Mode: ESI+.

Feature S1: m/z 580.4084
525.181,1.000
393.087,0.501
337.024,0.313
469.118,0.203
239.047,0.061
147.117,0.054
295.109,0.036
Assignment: Tentative composition C28H59N3O7P+. A better scan would help confirm this. Some main peaks are unassigned, so the spectrum may be mixed. Retention time: 469 s.

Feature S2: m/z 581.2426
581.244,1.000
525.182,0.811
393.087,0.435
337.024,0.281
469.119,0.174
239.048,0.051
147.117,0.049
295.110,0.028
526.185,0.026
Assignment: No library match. Tentative formulas, best first: C29H43O8P2+ (score 0.15, explains 96%). Mass differences fit C4H8 to 525.182. Low-mass fragments fit 147.117 C11H15+. Retention time: 477 s.

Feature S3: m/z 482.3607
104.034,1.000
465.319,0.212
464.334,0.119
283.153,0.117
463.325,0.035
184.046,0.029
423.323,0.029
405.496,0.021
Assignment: Likely the lipid LPC O-16:0 (C24H52NO6P, [M+H]+). A better scan would help confirm this. Confidence 0.74. Retention time: 500 s.
Peaks:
104.034: C3H6NO3+

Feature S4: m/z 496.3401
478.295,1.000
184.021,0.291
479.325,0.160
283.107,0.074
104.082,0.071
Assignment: The ion is C24H51NO7P+. A better scan would help confirm this. Some main peaks are unassigned, so the spectrum may be mixed. Retention time: 503 s.

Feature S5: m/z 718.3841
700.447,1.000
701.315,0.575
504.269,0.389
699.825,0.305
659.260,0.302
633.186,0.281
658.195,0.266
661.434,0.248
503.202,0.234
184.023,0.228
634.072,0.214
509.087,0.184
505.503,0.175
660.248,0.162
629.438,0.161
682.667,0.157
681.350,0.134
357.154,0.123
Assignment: Tentative composition C35H62NO10P2+. This ion alone may not settle the call. Some main peaks are unassigned, so the spectrum may be mixed. Retention time: 513 s.

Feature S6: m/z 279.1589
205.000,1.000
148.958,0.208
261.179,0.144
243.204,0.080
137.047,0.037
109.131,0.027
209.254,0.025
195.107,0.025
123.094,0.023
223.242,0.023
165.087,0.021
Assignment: The ion is C16H23O4+. A better scan would help confirm this. Some main peaks are unassigned, so the spectrum may be mixed. Retention time: 514 s.

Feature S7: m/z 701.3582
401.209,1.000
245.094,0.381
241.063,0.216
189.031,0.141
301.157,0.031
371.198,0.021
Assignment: Tentative composition C35H59O10P2+. Confidence 0.75. Retention time: 516 s.
Peaks:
401.209: C20H34O6P+
245.094: C11H18O4P+
241.063: C11H14O4P+
189.031: C7H10O4P+

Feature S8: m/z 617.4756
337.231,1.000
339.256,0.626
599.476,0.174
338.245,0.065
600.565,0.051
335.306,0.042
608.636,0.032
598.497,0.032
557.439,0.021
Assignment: Tentative composition C36H66NaO6+. A better scan would help confirm this. Retention time: 522 s.

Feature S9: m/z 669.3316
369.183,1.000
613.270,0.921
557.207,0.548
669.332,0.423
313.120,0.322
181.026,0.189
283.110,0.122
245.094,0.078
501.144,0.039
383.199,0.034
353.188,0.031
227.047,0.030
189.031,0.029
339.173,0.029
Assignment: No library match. Tentative formulas, best first: C34H55O9P2+ (score 0.20, explains 100%). Mass differences fit C4H8 to 613.270. Retention time: 534 s.

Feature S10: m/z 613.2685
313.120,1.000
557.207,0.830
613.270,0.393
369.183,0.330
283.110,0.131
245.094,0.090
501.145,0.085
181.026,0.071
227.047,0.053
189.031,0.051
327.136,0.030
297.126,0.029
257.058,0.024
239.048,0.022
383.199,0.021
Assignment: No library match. Tentative formulas, best first: C30H47O9P2+ (score 0.25, explains 100%). Mass differences fit C4H8 to 557.207. Retention time: 535 s.

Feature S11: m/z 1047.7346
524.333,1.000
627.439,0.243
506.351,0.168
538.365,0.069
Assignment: The ion is C52H109N2O14P2+. A better scan would help confirm this. Some main peaks are unassigned, so the spectrum may be mixed. Retention time: 547 s.

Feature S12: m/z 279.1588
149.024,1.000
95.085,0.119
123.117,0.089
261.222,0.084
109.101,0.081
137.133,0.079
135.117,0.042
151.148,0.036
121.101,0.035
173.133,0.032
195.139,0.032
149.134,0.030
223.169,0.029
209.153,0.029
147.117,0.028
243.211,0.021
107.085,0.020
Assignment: C16H23O4+; most likely C16H22O4 as [M+H]+. No structure assigned. Class: Benzene and substituted derivatives. Confidence 0.98. Retention time: 549 s.
Peaks:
149.024: C8H5O3+
137.133: C10H17+
135.117: C10H15+
123.117: C9H15+
109.101: C8H13+
95.085: C7H11+
Candidates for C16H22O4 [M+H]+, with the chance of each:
Dibutyl phthalate, CCCCOC(=O)c1ccccc1C(=O)OCCCC: 0.30
Diisobutyl phthalate, CC(C)COC(=O)c1ccccc1C(=O)OCC(C)C: 0.10
MEHP, CCCCC(CC)COC(=O)c1ccccc1C(=O)O: 0.04
none of these: 0.56

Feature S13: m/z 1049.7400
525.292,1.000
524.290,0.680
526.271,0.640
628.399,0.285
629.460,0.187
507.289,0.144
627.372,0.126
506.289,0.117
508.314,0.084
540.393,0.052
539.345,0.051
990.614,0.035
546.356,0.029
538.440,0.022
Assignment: Tentative composition C52H109N2O14P2+. The selected precursor is its M+2 isotope peak. Retention time: 553 s.

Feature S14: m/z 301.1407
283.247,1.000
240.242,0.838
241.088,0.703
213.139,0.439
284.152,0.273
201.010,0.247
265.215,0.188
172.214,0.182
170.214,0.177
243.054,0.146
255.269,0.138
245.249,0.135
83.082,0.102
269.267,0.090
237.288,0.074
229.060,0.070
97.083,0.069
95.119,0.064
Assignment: The ion is C16H22NaO4+. This ion alone may not settle the call. Some main peaks are unassigned, so the spectrum may be mixed. Retention time: 579 s.

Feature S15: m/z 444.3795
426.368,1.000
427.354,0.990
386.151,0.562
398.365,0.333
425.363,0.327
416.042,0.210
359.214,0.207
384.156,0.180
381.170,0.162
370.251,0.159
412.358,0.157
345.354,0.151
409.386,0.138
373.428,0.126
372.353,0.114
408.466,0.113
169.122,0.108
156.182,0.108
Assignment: Tentative composition C24H50N3O4+. Retention time: 582 s.

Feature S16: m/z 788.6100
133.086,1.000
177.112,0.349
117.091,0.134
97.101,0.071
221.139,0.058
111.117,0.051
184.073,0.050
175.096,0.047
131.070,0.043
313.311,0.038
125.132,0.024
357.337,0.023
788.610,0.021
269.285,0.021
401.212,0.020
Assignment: Tentatively CCCCCCCCCCCCCCCCOCCOCCOCCOCCOCCOCCOCCOCCOCCOCCOCCOCCO or a related isomer (C40H82O13, [M+NH4]+). Class: Organooxygen compounds. Confidence 0.57. Retention time: 584 s.
Peaks:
788.610: C40H86NO13+ precursor
221.139: C10H21O5+
177.112: C8H17O4+
175.096: C8H15O4+
133.086: C6H13O3+
131.070: C6H11O3+
117.091: C6H13O2+
111.117: C8H15+
97.101: C7H13+
Candidates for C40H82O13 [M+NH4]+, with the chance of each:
CCCCCCCCCCCCCCCCOCCOCCOCCOCCOCCOCCOCCOCCOCCOCCOCCOCCO: 0.57
CCCCCCCCC(CCCCCC)COCCOCCOCCOCCOCCOCCOCCOCCOCCOCCOCCOCCO: 0.04
none of these: 0.39

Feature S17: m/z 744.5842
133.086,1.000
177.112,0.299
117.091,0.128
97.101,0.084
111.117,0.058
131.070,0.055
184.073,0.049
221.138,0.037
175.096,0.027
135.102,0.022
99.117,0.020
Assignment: Tentatively CCCCCCCCCCCCCCCCOCCOCCOCCOCCOCCOCCOCCOCCOCCOCCOCCO or a related isomer (C38H78O12, [M+NH4]+). Confidence 0.62. Retention time: 588 s.
Peaks:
177.112: C8H17O4+
133.086: C6H13O3+
131.070: C6H11O3+
117.091: C6H13O2+
111.117: C8H15+
97.101: C7H13+
Candidates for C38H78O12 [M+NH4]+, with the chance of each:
CCCCCCCCCCCCCCCCOCCOCCOCCOCCOCCOCCOCCOCCOCCOCCOCCO: 0.62
none of these: 0.38

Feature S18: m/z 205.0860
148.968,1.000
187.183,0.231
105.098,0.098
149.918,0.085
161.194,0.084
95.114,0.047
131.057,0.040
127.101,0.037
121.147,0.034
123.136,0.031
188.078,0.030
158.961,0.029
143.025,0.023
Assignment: Tentative composition C12H13O3+. A better scan would help confirm this. Some main peaks are unassigned, so the spectrum may be mixed. Retention time: 590 s.

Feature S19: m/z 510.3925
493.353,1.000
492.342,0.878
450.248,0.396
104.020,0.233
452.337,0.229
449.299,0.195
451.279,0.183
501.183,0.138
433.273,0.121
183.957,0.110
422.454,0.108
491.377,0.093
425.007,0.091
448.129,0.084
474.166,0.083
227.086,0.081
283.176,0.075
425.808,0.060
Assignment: Tentative composition C26H57NO6P+. A better scan would help confirm this. Some main peaks are unassigned, so the spectrum may be mixed. Retention time: 607 s.

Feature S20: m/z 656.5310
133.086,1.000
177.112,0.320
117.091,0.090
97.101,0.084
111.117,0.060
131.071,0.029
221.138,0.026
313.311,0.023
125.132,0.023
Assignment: Tentatively CCCCCCCCCCCCCCCCOCCOCCOCCOCCOCCOCCOCCOCCOCCO or a related isomer (C34H70O10, [M+NH4]+). Class: Organooxygen compounds. Confidence 0.63. Retention time: 608 s.
Peaks:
117.091: C6H13O2+
111.117: C8H15+
97.101: C7H13+
Candidates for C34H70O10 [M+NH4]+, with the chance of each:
CCCCCCCCCCCCCCCCOCCOCCOCCOCCOCCOCCOCCOCCOCCO: 0.63
none of these: 0.37

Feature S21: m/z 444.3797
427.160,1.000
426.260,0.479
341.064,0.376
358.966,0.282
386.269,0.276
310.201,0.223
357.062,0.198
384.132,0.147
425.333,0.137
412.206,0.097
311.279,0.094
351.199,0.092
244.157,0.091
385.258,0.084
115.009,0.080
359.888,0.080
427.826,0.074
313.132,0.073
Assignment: Likely siloxane background ion. A better scan would help confirm this. Confidence 0.93. Retention time: 612 s.

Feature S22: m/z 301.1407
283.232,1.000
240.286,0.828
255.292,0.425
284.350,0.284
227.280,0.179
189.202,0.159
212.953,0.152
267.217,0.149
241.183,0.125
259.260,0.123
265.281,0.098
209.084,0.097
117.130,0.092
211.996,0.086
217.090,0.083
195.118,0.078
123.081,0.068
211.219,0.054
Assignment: The ion is C16H22NaO4+. This ion alone may not settle the call. Some main peaks are unassigned, so the spectrum may be mixed. Retention time: 614 s.

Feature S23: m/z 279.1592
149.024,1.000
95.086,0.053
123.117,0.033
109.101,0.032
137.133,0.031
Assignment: Tentatively Dibutyl phthalate, CCCCOC(=O)c1ccccc1C(=O)OCCCC or a related isomer (C16H22O4, [M+H]+). Confidence 0.52. Retention time: 616 s.
Peaks:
149.024: C8H5O3+
95.086: C7H11+
Candidates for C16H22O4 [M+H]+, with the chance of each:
Dibutyl phthalate, CCCCOC(=O)c1ccccc1C(=O)OCCCC: 0.52
Diisobutyl phthalate, CC(C)COC(=O)c1ccccc1C(=O)OCC(C)C: 0.07
MEHP, CCCCC(CC)COC(=O)c1ccccc1C(=O)O: 0.05
none of these: 0.36

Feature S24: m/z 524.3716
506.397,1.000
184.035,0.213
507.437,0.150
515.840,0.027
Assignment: The ion is C26H55NO7P+. A better scan would help confirm this. Some main peaks are unassigned, so the spectrum may be mixed. Retention time: 621 s.

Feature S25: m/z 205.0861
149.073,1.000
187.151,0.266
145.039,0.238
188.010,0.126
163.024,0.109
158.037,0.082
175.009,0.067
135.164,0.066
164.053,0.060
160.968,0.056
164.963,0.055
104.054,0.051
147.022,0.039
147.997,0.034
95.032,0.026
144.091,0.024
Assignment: Tentative composition C12H13O3+. A better scan would help confirm this. Some main peaks are unassigned, so the spectrum may be mixed. Retention time: 625 s.

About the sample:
Sample origin: Homo sapiens
MS platform: LTQ Velos ETD
Material: blood plasma
Method: LC-MS/MS lipidomics, positive mode
Clinical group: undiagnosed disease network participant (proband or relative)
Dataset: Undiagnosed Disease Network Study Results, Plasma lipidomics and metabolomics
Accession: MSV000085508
